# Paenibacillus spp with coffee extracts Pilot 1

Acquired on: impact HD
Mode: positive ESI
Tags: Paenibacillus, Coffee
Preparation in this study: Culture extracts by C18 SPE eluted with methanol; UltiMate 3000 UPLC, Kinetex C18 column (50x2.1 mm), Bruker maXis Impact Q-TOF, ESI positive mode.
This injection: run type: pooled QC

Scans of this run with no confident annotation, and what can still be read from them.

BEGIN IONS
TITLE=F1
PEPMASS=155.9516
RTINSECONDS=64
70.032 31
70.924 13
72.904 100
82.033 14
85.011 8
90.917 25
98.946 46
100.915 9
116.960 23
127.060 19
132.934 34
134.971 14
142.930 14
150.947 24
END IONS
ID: Likely inorganic or metal-containing ion.

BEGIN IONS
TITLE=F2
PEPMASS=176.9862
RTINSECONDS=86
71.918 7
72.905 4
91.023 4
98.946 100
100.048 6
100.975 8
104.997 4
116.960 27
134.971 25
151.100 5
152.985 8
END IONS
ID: Likely inorganic or metal-containing ion.

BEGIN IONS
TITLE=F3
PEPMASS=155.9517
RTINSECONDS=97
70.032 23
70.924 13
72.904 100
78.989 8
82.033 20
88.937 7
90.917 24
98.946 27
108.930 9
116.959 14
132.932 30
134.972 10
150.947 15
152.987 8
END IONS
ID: Likely inorganic or metal-containing ion.

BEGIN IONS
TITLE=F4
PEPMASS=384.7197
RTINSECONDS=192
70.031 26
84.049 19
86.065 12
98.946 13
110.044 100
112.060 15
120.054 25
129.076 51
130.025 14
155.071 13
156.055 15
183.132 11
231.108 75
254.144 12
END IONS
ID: Small ions: 156.055 C9H6N3+, 155.071 C8H11O3+. Formula: undetermined. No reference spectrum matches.

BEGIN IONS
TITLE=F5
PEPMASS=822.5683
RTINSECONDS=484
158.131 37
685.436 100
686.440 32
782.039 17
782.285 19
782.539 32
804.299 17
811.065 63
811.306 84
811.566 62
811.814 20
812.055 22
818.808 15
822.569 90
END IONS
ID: Formula: undetermined. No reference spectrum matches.
